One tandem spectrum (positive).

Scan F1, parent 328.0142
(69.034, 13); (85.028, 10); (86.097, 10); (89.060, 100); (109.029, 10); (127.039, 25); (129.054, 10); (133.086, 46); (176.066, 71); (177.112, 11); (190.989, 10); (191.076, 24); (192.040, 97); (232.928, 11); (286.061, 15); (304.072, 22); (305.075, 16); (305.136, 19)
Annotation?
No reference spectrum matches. No confident formula. Low-mass fragments fit 127.039 C6H7O3+, 109.029 C6H5O2+, 89.060 C4H9O2+, 86.097 C5H12N+, 85.028 C4H5O2+, 69.034 C4H5O+. Retention 0.3 min.

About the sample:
Sample origin: Homo sapiens
Instrument: Q Exactive
Study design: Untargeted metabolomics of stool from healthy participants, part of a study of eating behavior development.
Method: C18 RP-UHPLC, Q Exactive, positive mode
Clinical group: healthy
Material: stool
Extract: ethanol-water (9:1)
Project: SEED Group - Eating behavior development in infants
